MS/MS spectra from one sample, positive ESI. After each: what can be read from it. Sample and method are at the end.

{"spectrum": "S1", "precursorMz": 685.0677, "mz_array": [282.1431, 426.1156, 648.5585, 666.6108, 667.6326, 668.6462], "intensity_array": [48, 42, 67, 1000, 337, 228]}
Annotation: Reads as inorganic or metal-containing ion. Confidence 0.65. Observed at 572 s.

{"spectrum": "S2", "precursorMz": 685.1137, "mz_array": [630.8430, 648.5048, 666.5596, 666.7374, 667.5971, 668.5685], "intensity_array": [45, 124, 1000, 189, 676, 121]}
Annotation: Reads as inorganic or metal-containing ion. Confidence 0.65. Observed at 579 s.

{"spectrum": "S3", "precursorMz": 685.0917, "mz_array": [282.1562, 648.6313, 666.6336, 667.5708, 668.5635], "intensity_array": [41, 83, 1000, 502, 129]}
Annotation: Reads as inorganic or metal-containing ion. Confidence 0.65. Observed at 714 s.

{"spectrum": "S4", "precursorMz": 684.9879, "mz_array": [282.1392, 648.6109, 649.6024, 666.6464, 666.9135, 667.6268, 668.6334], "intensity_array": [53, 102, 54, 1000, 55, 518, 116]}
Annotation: Reads as inorganic or metal-containing ion. Confidence 0.65. Observed at 753 s.

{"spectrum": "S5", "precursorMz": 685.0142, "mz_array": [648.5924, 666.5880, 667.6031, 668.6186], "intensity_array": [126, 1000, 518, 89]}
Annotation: Reads as inorganic or metal-containing ion. Confidence 0.65. Observed at 793 s.

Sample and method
Organism or sample type: Fungi
Instrument: amaZon X
Preparation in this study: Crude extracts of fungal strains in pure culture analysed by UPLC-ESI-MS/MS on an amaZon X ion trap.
Run details: material: crude extract of pure fungal culture; setting: root endosphere isolate; method: UPLC-ESI-MS/MS, amaZon X
Dataset: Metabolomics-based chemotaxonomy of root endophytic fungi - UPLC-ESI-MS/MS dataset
